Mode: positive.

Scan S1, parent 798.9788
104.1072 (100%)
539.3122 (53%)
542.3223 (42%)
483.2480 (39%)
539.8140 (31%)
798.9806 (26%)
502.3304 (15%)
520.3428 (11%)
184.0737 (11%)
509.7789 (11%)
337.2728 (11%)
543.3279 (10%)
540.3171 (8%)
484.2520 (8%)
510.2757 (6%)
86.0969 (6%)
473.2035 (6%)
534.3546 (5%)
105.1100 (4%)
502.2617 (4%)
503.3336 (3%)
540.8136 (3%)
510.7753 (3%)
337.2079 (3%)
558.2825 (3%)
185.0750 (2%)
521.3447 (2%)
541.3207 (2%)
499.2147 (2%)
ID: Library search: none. Formula: undetermined. By mass alone: 104.1072 C5H14NO+, 86.0969 C5H12N+. tR 6.9 min.

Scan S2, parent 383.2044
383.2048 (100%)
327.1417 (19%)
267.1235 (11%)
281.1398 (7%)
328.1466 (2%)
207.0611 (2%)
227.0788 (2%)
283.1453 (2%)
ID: Composition C18H32NaO7+; not identified further. A better scan would help confirm this. tR 7.5 min.

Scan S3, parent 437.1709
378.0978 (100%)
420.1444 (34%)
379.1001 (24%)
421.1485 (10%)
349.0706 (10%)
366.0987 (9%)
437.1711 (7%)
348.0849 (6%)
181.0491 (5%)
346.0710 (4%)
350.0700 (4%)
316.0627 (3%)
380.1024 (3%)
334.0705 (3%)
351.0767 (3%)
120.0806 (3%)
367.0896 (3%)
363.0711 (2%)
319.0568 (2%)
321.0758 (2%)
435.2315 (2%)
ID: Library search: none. Candidate ion formulas, none certain: C16H29N4O8S+ (score 0.19, explains 67%). Mass differences fit NH3 to 420.1444, C3H9N to 378.0978. tR 4.2 min.

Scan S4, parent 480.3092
184.0731 (100%) (C5H15NO4P+)
104.1072 (30%) (C5H14NO+)
431.2169 (23%)
468.3073 (10%)
480.3079 (9%) (C23H47NO7P+ precursor)
450.2981 (7%) (C22H45NO6P+ (CH2O lost))
185.0736 (6%)
146.9820 (5%)
86.0967 (5%) (C5H12N+)
432.2214 (4%)
125.0019 (4%)
452.2653 (4%)
258.1151 (3%)
213.0646 (2%)
285.2369 (2%)
297.2426 (2%)
ID: A weak lead: LPC 15:1, C23H46NO7P, [M+H]+. A better scan would help confirm this. tR 6.4 min.

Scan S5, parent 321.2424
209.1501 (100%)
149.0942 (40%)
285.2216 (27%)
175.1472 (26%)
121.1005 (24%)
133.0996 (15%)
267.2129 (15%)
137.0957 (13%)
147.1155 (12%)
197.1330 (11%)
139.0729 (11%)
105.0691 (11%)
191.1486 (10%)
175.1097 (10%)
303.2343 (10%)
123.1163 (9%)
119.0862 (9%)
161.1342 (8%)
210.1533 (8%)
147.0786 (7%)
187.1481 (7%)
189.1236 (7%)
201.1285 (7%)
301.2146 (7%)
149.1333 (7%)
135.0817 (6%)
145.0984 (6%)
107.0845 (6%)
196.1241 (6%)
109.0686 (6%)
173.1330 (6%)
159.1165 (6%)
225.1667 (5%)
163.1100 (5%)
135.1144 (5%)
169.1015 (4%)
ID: Likely formula C20H32O3 ([M+H]+, ion C20H33O3+). Some main peaks are unassigned, so the spectrum may be mixed. tR 6.0 min.

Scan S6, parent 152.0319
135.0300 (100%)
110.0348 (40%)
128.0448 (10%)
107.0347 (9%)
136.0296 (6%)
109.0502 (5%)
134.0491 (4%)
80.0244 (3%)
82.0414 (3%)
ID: Composition C5H7NNaO3+; not identified further. Another ion of the same compound would help confirm this. tR 0.4 min.

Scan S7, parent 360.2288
360.2271 (100%) (C20H30N3O3+ precursor)
188.0705 (95%) (C11H10NO2+)
159.0914 (67%) (C10H11N2+)
185.0722 (58%)
146.0601 (36%) (C9H8NO+)
231.0778 (25%)
130.0647 (21%) (C9H8N+)
205.0977 (17%) (C11H13N2O2+)
189.0749 (15%)
132.0782 (14%)
255.1495 (10%) (C16H19N2O+)
144.0814 (10%) (C10H10N+)
160.0949 (9%)
186.0728 (8%)
60.0844 (7%)
137.0584 (6%)
131.0483 (5%) (C9H7O+)
170.0591 (5%) (C11H8NO+)
131.0684 (5%)
273.1607 (5%) (C16H21N2O2+ (C4H9NO lost))
187.0775 (5%)
301.1528 (4%) (C17H21N2O3+ (C3H9N lost))
232.0830 (4%)
114.0889 (4%)
147.0632 (4%)
143.0721 (3%)
147.0420 (3%)
151.0756 (3%)
150.0684 (3%)
119.0440 (3%)
158.1014 (3%)
190.0760 (3%)
199.0829 (3%)
256.1443 (3%)
103.0547 (2%)
157.0770 (2%)
ID: Best ion formula, uncertain: C20H30N3O3+. Another ion of the same compound would help confirm this. tR 3.8 min.

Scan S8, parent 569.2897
283.2056 (100%) (C20H27O+)
301.2160 (60%) (C20H29O2+)
251.0679 (45%)
551.2800 (33%) (C28H43N2O7S+ (H2O lost))
284.2094 (22%)
569.2935 (15%) (C28H45N2O8S+ precursor)
123.1169 (14%) (C9H15+)
552.2793 (11%)
302.2178 (11%)
252.0723 (11%)
533.2682 (11%) (C28H41N2O6S+ (2 H2O lost))
265.1946 (8%)
147.0800 (8%) (C10H11O+)
122.0252 (7%)
135.0796 (6%) (C9H11O+)
184.0730 (6%)
234.0431 (6%) (C8H12NO5S+)
175.1461 (5%)
187.1149 (5%) (C10H19OS+)
213.1260 (5%)
185.0942 (5%)
473.2789 (5%)
253.0680 (4%) (C16H13OS+)
149.1334 (4%)
121.1005 (4%) (C9H13+)
326.1725 (4%)
145.1013 (4%) (C11H13+)
173.0947 (4%)
255.2104 (4%)
213.0870 (4%)
181.0494 (4%)
161.1326 (4%)
130.0503 (4%)
534.2642 (4%)
133.1002 (3%)
135.1173 (3%)
ID: Likely formula C28H44N2O8S ([M+H]+, ion C28H45N2O8S+). tR 4.3 min.
Chance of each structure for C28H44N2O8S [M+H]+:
- leukotriene F4, CCCCCC=CCC=CC=CC=CC(SCC(NC(=O)CCC(N)C(=O)O)C(=O)O)C(O)CCCC(=O)O 0.50
- CCCCCC=CCC=CC=CC=CC(NC(CCC(=O)SCC(N)C(=O)O)C(=O)O)C(O)CCCC(=O)O 0.05
- CCCCCC=CCC=CC=CC=CC(SCC(N)C(=O)NC(CCC(=O)O)C(=O)O)C(O)CCCC(=O)O 0.05
- something else 0.40

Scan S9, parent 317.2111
147.0795 (100%) (C10H11O+)
173.1323 (95%) (C13H17+)
299.2001 (78%) (C20H27O2+ (H2O lost))
281.1886 (69%) (C20H25O+ (2 H2O lost))
135.0805 (50%) (C9H11O+)
159.1174 (42%) (C12H15+)
145.1018 (37%) (C11H13+)
133.1020 (35%) (C10H13+)
131.0867 (34%)
119.0861 (32%) (C9H11+)
239.1814 (29%)
149.1315 (27%) (C11H17+)
173.0955 (26%) (C12H13O+)
169.1001 (24%)
229.1573 (24%) (C16H21O+ (C4H8O2 lost))
147.1179 (24%)
157.1002 (24%) (C12H13+)
171.1154 (23%)
201.1275 (22%) (C14H17O+)
187.1113 (22%) (C13H15O+)
253.1933 (20%)
149.0958 (20%) (C10H13O+)
257.1910 (20%) (C18H25O+ (C2H4O2 lost))
211.1470 (19%) (C16H19+)
105.0709 (19%)
195.1154 (18%)
174.1321 (18%)
197.1343 (18%)
149.0602 (16%) (C9H9O2+)
183.1168 (16%) (C14H15+)
163.1129 (16%)
282.1905 (16%)
143.0842 (15%)
185.1348 (14%)
107.0864 (14%) (C8H11+)
161.0953 (14%) (C11H13O+)
ID: [M+H]+ of C20H28O3, probably Cafestol, CC12CCc3occc3C1CCC13CC(CCC12)C(O)(CO)C3. tR 6.3 min.
Chance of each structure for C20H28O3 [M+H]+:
- Cafestol, CC12CCc3occc3C1CCC13CC(CCC12)C(O)(CO)C3 0.81
- CC12CCc3occc3C1CCC13CC(CO)C(O)(CCC12)C3 0.08
- CC1=CCCC2(C)OC2CCC(C)=CC2OC(=O)C(C)=C2CC1 0.07
- something else 0.04

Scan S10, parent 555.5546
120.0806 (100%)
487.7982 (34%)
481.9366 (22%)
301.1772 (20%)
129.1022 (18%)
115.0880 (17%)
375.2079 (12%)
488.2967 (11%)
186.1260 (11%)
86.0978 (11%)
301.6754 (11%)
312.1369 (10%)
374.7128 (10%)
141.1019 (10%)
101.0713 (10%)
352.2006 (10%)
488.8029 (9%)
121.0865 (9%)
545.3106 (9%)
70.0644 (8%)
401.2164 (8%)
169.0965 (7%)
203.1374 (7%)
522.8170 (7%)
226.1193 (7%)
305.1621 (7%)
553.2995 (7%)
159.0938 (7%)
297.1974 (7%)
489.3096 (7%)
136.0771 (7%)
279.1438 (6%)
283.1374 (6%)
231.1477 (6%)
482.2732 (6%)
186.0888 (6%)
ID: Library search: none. Formula: undetermined. By mass alone: 129.1022 C6H13N2O+, 120.0806 C8H10N+, 101.0713 C4H9N2O+, 70.0644 C4H8N+. tR 4.3 min.

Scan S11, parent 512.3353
184.0733 (100%) (C5H15NO4P+)
104.1084 (30%)
512.3376 (25%) (C24H51NO8P+ precursor)
185.0786 (8%)
124.9999 (8%) (C2H6O4P+)
494.3253 (6%) (C24H49NO7P+ (H2O lost))
258.1108 (6%)
161.1286 (5%)
ID: A weak lead: LPC 16:0;O, C24H50NO8P, [M+H]+. tR 6.1 min.

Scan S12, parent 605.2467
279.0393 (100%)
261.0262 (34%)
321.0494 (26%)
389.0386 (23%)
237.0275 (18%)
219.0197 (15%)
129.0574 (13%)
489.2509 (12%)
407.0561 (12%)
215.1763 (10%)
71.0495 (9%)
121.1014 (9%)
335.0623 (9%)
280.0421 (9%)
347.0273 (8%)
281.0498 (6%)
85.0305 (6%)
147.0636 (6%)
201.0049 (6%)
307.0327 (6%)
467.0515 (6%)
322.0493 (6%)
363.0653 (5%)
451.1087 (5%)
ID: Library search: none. Candidate ion formulas, none certain: C31H38N2NaO9+ (score 0.12, explains 89%). By mass alone: 121.1014 C9H13+, 71.0495 C4H7O+. tR 5.0 min.

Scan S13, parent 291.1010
145.0317 (100%) (C6H9O2S+)
84.0453 (36%) (C4H6NO+)
130.0498 (15%) (C5H8NO3+)
73.0120 (14%)
129.0558 (6%)
146.0351 (5%)
147.0284 (4%) (C5H7O5+)
162.0596 (2%)
156.0638 (2%)
228.0707 (2%)
ID: [M+H]+ of C11H18N2O5S; best candidate, uncertain: CC=CSCC(NC(=O)CCC(N)C(=O)O)C(=O)O. A better scan would help confirm this. tR 0.7 min.
Chance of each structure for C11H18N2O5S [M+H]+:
- CC=CSCC(NC(=O)CCC(N)C(=O)O)C(=O)O 0.60
- something else 0.40

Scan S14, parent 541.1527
379.1004 (100%) (C16H20NaO9+)
541.1530 (40%) (C22H30NaO14+ precursor)
177.0544 (13%) (C10H9O3+)
380.1017 (13%)
203.0531 (10%) (C6H12NaO6+)
178.0581 (8%)
383.1337 (6%) (C18H23O9+)
163.0754 (6%) (C10H11O2+)
185.0381 (5%)
136.0751 (4%)
165.0933 (4%)
162.0537 (3%)
381.1078 (3%)
145.0281 (3%)
379.0401 (3%)
179.0581 (3%)
204.0584 (3%)
135.0845 (3%)
129.1017 (2%)
325.1290 (2%)
ID: [M+Na]+ of C22H30O14; a weak lead is COc1cc(C=CC(=O)OCC2OC(CO)(OC3OC(CO)C(O)C(O)C3O)C(O)C2O)ccc1O or something close to it. Likely class: Cinnamic acids and derivatives. tR 3.3 min.
Chance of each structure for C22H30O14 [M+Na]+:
- Arillatose B, COc1cc(C=CC(=O)OCC2OC(OC3(CO)OC(CO)C(O)C3O)C(O)C(O)C2O)ccc1O 0.17
- COc1cc(C=CC(=O)OCC2OC(CO)(OC3OC(CO)C(O)C(O)C3O)C(O)C2O)ccc1O 0.06
- Sibiricose A5, COc1cc(C=CC(=O)OC2C(O)C(CO)OC2(CO)OC2OC(CO)C(O)C(O)C2O)ccc1O 0.05
- something else 0.72

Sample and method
Source given for the study: food metagenome
MS platform: maXis
Sample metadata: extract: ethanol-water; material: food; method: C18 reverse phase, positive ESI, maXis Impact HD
Study: GFOP - Food - Plate1-26;28
Tags: Food, Global FoodOmics, GFOP, Beverage
